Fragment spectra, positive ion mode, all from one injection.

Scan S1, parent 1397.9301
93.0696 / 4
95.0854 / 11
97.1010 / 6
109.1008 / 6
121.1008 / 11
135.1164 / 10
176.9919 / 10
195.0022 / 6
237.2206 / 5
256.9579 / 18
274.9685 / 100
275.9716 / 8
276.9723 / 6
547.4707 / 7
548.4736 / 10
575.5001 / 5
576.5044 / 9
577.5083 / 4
Tentatively the lipid CL 66:4 (C75H138O17P2, [M+Na]+). What was isolated is the M+2 isotope of that ion. Estimated probability 0.54. Observed at 65.4 min.

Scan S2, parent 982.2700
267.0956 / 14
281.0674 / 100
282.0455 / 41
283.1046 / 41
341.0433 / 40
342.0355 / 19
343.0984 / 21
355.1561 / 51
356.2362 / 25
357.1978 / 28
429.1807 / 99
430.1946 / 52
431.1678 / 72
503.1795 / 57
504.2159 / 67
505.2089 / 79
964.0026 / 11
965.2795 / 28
Reads as siloxane background ion. A better scan would help confirm this. Estimated probability 0.93. Observed at 67.8 min.

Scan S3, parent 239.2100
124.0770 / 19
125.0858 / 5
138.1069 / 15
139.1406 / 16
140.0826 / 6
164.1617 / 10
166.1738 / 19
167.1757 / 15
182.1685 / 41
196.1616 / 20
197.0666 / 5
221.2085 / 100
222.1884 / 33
Composition C14H27N2O+; not identified further. A better scan would help confirm this. Much of the strong signal is not assigned to this ion. Observed at 68.3 min.

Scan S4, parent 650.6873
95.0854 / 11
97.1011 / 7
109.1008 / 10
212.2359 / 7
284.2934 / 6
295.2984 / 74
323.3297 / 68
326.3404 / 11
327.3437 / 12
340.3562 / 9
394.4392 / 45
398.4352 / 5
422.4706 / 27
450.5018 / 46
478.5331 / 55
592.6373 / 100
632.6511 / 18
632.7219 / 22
Fragments with one fitting formula: 109.1008 C8H13+, 97.1011 C7H13+, 95.0854 C7H11+. Observed at 68.6 min.

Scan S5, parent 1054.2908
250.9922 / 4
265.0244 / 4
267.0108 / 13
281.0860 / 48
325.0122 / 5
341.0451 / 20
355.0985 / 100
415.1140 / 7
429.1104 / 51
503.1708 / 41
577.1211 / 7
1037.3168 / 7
Reads as siloxane background ion. A better scan would help confirm this. Estimated probability 0.93. Observed at 68.6 min.

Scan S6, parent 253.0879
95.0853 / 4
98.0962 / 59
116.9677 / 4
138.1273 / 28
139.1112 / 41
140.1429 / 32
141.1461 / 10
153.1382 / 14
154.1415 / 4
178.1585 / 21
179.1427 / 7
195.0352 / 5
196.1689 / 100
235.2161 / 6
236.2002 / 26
No confident match or formula. Observed at 66.7 min.

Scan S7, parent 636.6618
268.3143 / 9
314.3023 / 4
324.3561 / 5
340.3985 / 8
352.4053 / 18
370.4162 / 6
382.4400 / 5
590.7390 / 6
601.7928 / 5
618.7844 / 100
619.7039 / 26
Composition C42H86NO2+; not identified further. A better scan would help confirm this. Much of the strong signal is not assigned to this ion. Observed at 67.5 min.

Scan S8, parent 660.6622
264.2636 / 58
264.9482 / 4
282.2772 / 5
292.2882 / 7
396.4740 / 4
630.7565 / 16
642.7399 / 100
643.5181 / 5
Best ion formula, uncertain: C44H86NO2+. Much of the strong signal is not assigned to this ion. Observed at 67.6 min.

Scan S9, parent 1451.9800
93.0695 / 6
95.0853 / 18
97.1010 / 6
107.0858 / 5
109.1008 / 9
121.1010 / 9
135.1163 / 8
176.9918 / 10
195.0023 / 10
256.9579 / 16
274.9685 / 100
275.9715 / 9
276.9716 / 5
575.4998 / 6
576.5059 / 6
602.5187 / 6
Fragments with one fitting formula: 135.1163 C10H15+, 121.1010 C9H13+, 109.1008 C8H13+, 97.1010 C7H13+, 95.0853 C7H11+, 93.0695 C7H9+. Observed at 66.6 min.

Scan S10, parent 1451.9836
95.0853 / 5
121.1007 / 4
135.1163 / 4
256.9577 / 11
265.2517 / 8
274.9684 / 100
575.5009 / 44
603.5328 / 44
Ion C79H146NaO17P2+, likely [M+Na]+ of C79H146O17P2; structure open. Likely class: Glycerophospholipids. Estimated probability 0.79. Observed at 67.7 min.
Peak assignments: 95.0853 C7H11+ | 121.1007 C9H13+ | 135.1163 C10H15+ | 256.9577 C3H8NaO8P2+ | 265.2517 C18H33O+ | 274.9684 C3H10NaO9P2+

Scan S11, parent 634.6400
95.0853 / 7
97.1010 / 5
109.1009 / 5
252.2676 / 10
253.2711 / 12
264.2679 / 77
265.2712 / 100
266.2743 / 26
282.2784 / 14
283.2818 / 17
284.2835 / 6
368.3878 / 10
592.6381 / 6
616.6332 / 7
Fragments with one fitting formula: 109.1009 C8H13+, 95.0853 C7H11+. Observed at 66.3 min.

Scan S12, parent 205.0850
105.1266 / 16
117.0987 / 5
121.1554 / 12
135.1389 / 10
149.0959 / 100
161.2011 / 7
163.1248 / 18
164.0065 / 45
Best ion formula, uncertain: C12H13O3+. Much of the strong signal is not assigned to this ion. Observed at 66.9 min.

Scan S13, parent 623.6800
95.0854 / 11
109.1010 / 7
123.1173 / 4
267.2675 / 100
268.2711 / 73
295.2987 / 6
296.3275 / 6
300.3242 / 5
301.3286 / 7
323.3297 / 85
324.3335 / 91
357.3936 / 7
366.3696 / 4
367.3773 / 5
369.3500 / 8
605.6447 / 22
Fragments with one fitting formula: 109.1010 C8H13+, 95.0854 C7H11+. Observed at 65.8 min.

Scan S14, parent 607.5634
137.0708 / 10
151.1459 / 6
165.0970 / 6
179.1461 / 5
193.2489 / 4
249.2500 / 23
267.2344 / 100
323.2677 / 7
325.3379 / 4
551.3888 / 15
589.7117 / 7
Composition C39H75O4+; not identified further. A better scan would help confirm this. Observed at 65.7 min.

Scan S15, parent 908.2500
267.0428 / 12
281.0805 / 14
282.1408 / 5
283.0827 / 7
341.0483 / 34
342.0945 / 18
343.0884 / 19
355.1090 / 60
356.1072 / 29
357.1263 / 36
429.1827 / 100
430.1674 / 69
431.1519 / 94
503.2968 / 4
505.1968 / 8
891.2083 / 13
Reads as siloxane background ion. A better scan would help confirm this. Estimated probability 0.93. Observed at 66.8 min.

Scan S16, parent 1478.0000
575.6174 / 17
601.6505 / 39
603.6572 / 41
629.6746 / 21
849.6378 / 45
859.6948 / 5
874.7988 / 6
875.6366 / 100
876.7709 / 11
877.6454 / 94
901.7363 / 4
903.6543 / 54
Best ion formula, uncertain: C81H148NaO17P2+. A better scan would help confirm this. Much of the strong signal is not assigned to this ion. Observed at 67.3 min.

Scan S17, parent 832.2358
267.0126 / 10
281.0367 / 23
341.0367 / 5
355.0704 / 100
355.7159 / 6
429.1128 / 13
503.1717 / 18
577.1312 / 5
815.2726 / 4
Reads as siloxane background ion. A better scan would help confirm this. Estimated probability 0.93. Observed at 65.6 min.

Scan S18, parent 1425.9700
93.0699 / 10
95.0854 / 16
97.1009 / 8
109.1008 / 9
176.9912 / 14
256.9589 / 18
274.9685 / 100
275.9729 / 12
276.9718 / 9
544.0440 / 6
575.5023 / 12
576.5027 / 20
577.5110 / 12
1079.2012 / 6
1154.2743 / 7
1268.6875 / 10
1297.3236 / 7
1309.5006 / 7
Tentatively the lipid CL 68:3 (C77H144O17P2, [M+Na]+). A better scan would help confirm this. Estimated probability 0.53. Observed at 66.0 min.
Peak assignments: 93.0699 C7H9+ | 95.0854 C7H11+ | 97.1009 C7H13+ | 109.1008 C8H13+ | 176.9912 C3H7NaO5P+ | 256.9589 C3H8NaO8P2+ | 274.9685 C3H10NaO9P2+

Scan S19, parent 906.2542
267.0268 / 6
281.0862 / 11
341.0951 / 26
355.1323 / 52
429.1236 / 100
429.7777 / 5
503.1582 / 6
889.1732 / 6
Reads as siloxane background ion. A better scan would help confirm this. Estimated probability 0.93. Observed at 66.8 min.

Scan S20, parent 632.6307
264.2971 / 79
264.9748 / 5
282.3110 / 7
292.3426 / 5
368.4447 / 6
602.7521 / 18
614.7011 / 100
Composition C42H82NO2+; not identified further. A better scan would help confirm this. Much of the strong signal is not assigned to this ion. Observed at 66.1 min.

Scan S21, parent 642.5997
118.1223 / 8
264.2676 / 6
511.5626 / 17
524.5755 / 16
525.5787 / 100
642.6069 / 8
Best ion formula, uncertain: C39H80NO5+. A better scan would help confirm this. Observed at 65.7 min.

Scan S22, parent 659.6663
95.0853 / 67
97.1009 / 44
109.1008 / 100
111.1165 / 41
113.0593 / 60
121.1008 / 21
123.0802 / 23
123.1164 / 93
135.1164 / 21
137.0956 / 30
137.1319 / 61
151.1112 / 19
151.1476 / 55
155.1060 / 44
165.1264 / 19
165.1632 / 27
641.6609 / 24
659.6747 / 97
Ranked ion formulas (unconfirmed): C45H87O2+ 0.90. Assuming C45H87O2+: fragment formulas: 641.6609 C45H85O+, 165.1632 C12H21+, 165.1264 C11H17O+, 155.1060 C9H15O2+, 151.1476 C11H19+, 151.1112 C10H15O+, 137.1319 C10H17+, 137.0956 C9H13O+, 135.1164 C10H15+, 123.1164 C9H15+, 123.0802 C8H11O+, 121.1008 C9H13+, 113.0593 C6H9O2+, 111.1165 C8H15+, 109.1008 C8H13+, 97.1009 C7H13+, 95.0853 C7H11+. Observed at 68.2 min.

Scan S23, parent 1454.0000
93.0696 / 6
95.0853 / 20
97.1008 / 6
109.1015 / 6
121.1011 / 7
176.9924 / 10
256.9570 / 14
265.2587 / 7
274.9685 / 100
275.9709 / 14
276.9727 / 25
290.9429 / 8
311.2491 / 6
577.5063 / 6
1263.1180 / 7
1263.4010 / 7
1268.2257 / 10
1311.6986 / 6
Best ion formula, uncertain: C81H147O17P2+. This ion alone may not settle the call. Observed at 66.7 min.

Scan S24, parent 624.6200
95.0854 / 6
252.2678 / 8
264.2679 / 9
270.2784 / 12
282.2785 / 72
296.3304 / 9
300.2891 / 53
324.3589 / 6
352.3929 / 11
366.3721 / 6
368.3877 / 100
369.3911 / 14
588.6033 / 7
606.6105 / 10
Neutral losses: H2O to 606.6105. Fragments with one fitting formula: 95.0854 C7H11+. Observed at 67.2 min.

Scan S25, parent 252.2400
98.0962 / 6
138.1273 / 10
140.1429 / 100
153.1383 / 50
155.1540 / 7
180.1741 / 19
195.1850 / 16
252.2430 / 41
Ion C15H30N3+, likely [M+H]+ of C15H29N3; structure open. Estimated probability 0.76. Observed at 66.7 min.
Peak assignments: 98.0962 C6H12N+ | 138.1273 C9H16N+ | 140.1429 C9H18N+ | 153.1383 C9H17N2+ (C6H13N lost) | 155.1540 C9H19N2+ (C6H11N lost) | 180.1741 C12H22N+ (C3H8N2 lost) | 195.1850 C12H23N2+ (C3H7N lost) | 252.2430 C15H30N3+ (precursor)

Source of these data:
Sample origin: Homo sapiens
MS platform: LTQ Orbitrap Velos
Preparation in this study: MPLEx chloroform/methanol extraction; lipid (organic) phase analysed by LC-MS/MS on LTQ Orbitrap Velos, positive mode, HSS T3 column.
Method: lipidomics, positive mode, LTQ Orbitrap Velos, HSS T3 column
Treatment: mock infection
Extract: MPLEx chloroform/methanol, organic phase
Material: primary human airway epithelial cells
Time: 12 h
Project: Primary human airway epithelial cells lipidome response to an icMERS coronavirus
